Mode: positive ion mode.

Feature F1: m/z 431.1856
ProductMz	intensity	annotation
107.0494	12	C7H7O+
108.1402	3
118.0863	100
119.0898	8
121.0649	4	C8H9O+
133.0650	66	C9H9O+
134.0678	3
145.0650	13	C10H9O+
171.0799	7	C12H11O+
187.0754	5	C12H11O2+
239.1076	16	C16H15O2+ loss of C11H12O3
275.1070	5	C19H15O2+ loss of C8H12O3
281.1171	5	C18H17O3+ loss of C9H10O2
337.1440	4
413.1776	7
Assignment: Ion formula C27H27O5+; adduct and structure open. This scan alone may not settle the call. Confidence 0.92. RT = 247 s

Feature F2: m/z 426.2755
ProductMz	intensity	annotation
55.0549	4
83.0858	13	C6H11+
122.0968	20	C8H12N+
126.0917	15	C7H12NO+
185.7841	3
272.1522	7
300.1825	8
301.1917	100	C18H25N2O2+ loss of C7H11NO
302.1944	13
303.1704	5	C17H23N2O3+ loss of C8H13N
426.2757	100	C25H36N3O3+ (precursor)
Assignment: Ion formula probably C25H36N3O3+. Confidence 0.69. RT = 247 s

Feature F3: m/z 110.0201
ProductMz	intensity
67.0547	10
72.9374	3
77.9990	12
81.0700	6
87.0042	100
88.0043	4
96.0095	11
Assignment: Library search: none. No formula scored well. RT = 250 s

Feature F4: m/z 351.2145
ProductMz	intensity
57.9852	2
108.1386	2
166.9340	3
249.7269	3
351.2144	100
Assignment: Ion formula probably C18H32NaO5+. This scan alone may not settle the call. RT = 257 s

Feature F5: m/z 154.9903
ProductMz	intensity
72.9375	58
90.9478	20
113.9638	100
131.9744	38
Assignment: Likely inorganic or metal-containing ion. Confidence 0.80. RT = 257 s

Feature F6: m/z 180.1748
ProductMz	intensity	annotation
55.0549	7	C4H7+ loss of C8H15N
56.9652	15
67.0546	8	C5H7+ loss of C7H15N
79.0548	7	C6H7+ loss of C6H15N
81.0700	15	C6H9+ loss of C6H13N
83.0859	8	C6H11+ loss of C6H11N
91.0546	6	C7H7+ loss of C5H15N
93.0701	19	C7H9+ loss of C5H13N
95.0859	14	C7H11+ loss of C5H11N
97.1015	6	C7H13+ loss of C5H9N
97.9916	6
107.0855	18	C8H11+ loss of C4H11N
121.1012	16	C9H13+ loss of C3H9N
135.1167	22	C10H15+ loss of C2H7N
139.0751	7
163.1119	27
163.1482	10	C12H19+ loss of NH3
175.0274	9
180.1747	100	C12H22N+ (precursor)
Assignment: Ion formula C12H22N+; adduct and structure open. Possibly formed in the source. Confidence 1.00. RT = 259 s

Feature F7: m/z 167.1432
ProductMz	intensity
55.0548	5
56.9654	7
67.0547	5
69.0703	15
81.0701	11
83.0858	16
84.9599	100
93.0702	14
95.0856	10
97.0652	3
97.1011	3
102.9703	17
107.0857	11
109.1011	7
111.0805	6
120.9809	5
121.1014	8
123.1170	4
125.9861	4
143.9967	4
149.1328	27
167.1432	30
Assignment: Ion formula C11H19O+; adduct and structure open. RT = 262 s

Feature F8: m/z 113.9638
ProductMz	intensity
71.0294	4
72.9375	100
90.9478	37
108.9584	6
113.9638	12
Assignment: Reads as iron adduct ion (FeC2H4NO+). Confidence 0.97. RT = 264 s

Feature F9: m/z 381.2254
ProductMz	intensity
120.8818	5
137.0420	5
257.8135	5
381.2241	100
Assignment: Ion formula probably C19H34NaO6+. This scan alone may not settle the call. RT = 267 s

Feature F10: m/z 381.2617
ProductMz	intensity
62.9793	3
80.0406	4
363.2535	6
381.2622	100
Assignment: Ion formula probably C20H38NaO5+. This scan alone may not settle the call. RT = 268 s

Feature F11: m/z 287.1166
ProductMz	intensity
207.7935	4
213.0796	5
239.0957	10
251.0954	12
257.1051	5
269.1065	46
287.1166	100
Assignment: Likely metal adduct ion. Confidence 0.66. RT = 269 s

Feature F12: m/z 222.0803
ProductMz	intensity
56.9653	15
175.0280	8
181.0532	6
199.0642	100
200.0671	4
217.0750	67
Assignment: Reads as calcium adduct ion (CaC10H16NO2+). Confidence 0.53. RT = 270 s

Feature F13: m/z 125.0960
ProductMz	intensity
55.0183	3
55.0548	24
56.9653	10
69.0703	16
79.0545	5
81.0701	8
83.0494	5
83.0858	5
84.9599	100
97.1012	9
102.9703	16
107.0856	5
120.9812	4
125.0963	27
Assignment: Likely formula C8H12O ([M+H]+, ion C8H13O+). Some main peaks are unassigned, so the spectrum may be mixed. RT = 271 s

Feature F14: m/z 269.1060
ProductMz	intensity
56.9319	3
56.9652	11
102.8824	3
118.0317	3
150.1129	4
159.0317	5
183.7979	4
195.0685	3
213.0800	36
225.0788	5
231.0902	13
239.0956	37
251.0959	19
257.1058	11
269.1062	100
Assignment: Likely metal adduct ion. Confidence 0.94. RT = 271 s

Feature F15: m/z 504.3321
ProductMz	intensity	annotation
55.0547	5	C4H7+
87.8766	2
101.0597	4	C5H9O2+
150.8075	2
274.0257	2
368.2589	6	C24H34NO2+ loss of C5H12O4
386.2705	16	C24H36NO3+ loss of C5H10O3
404.2791	5	C24H38NO4+ loss of C5H8O2
504.3325	100	C29H46NO6+ (precursor)
Assignment: Likely formula C29H45NO6 ([M+H]+, ion C29H46NO6+). Confidence 0.74. RT = 272 s

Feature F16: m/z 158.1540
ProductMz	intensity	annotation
55.9349	2
57.0704	13	C4H9+ loss of C5H11NO
71.0859	3	C5H11+ loss of C4H9NO
88.0759	3	C4H10NO+ loss of C5H10
90.9766	4
102.0914	42	C5H12NO+ loss of C4H8
117.0698	3
117.9592	2
125.0023	2
128.9513	2
131.0855	5
158.1541	100	C9H20NO+ (precursor)
Assignment: Likely formula C9H19NO ([M+H]+, ion C9H20NO+). This scan alone may not settle the call. Confidence 0.92. RT = 273 s.
Ranked candidates for C9H19NO [M+H]+: 4% 3-methyl-N-(2-methylpropyl)butanamide, CC(C)CNC(=O)CC(C)C; 4% N,N-dibutylformamide, CCCCN(C=O)CCCC; 4% N-(2-methylpropyl)pentanamide, CCCCC(=O)NCC(C)C; 88% other

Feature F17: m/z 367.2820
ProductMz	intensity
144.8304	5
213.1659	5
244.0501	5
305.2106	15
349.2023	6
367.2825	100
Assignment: Ion formula probably C20H40NaO4+. This scan alone may not settle the call. RT = 280 s

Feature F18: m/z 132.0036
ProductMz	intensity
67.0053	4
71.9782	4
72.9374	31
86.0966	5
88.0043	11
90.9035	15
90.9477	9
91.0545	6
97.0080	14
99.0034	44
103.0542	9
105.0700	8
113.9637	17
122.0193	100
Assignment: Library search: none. No formula scored well. RT = 280 s

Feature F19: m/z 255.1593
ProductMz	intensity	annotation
50.9777	4
57.0703	12	C4H9+ loss of C10H14O4
65.9389	4
84.9598	7
95.0855	6	C7H11+ loss of C7H12O4
109.1011	18	C8H13+ loss of C6H10O4
125.0953	5	C8H13O+ loss of C6H10O3
137.0959	12	C9H13O+ loss of C5H10O3
139.0753	8	C8H11O2+ loss of C6H12O2
149.1324	10	C11H17+ loss of C3H6O4
151.1481	12	C11H19+ loss of C3H4O4
153.0912	5	C9H13O2+ loss of C5H10O2
158.9269	7
167.1430	6	C11H19O+ loss of C3H4O3
178.8628	4
181.0852	5	C10H13O3+ loss of C4H10O
191.1427	7	C13H19O+ loss of CH2O2 + H2O
195.1380	100	C12H19O2+ loss of C2H4O2
196.1415	6
232.9281	11
Assignment: Likely formula C14H22O4 ([M+H]+, ion C14H23O4+). Confidence 0.88. RT = 282 s

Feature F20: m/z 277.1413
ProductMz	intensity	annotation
55.0548	4	C4H7+
69.0703	6	C5H9+
79.0545	6	C6H7+ loss of C8H15NaO4
81.0702	8	C6H9+ loss of C8H13NaO4
84.9599	6
91.0543	3	C7H7+ loss of C7H15NaO4
93.0702	12	C7H9+ loss of C7H13NaO4
95.0857	6	C7H11+ loss of C7H11NaO4
97.1007	4	C7H13+ loss of C7H9NaO4
107.0855	8	C8H11+ loss of C6H11NaO4
113.0852	3
121.1013	8	C9H13+ loss of C5H9NaO4
137.0599	14	C8H9O2+ loss of C6H13NaO2
149.1329	6	C11H17+ loss of C3H5NaO4
230.9551	4
259.1726	6
277.1416	100	C14H22NaO4+ (precursor)
Assignment: Likely formula C14H22O4 ([M+Na]+, ion C14H22NaO4+). This ion alone may not settle the call. Confidence 0.85. RT = 283 s

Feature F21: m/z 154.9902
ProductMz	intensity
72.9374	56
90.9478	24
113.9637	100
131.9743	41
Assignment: Likely inorganic or metal-containing ion. Confidence 0.80. RT = 293 s

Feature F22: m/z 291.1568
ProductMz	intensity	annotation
81.0700	11	C6H9+
82.0893	6
88.1159	6
91.0542	7	C7H7+
93.0698	11	C7H9+ loss of C8H15NaO4
105.0700	8	C8H9+ loss of C7H15NaO4
119.0860	11	C9H11+ loss of C6H13NaO4
121.1011	7	C9H13+ loss of C6H11NaO4
147.0800	9	C10H11O+ loss of C5H13NaO3
219.1948	6
254.2878	6
273.1856	23
291.1568	100	C15H24NaO4+ (precursor)
Assignment: Ion formula probably C15H24NaO4+. This ion alone may not settle the call. Confidence 0.86. RT = 295 s

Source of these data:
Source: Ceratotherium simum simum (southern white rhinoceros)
Instrument: Q Exactive
Material: feces
Method: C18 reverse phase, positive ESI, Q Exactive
Extract: methanol-water (1:1)
Sex: female
Health: healthy
Latitude and longitude as deposited: 32.88 N, 117.23 W
Setting: zoo
Study: SD Zoo - Rhino fecal samples 2019
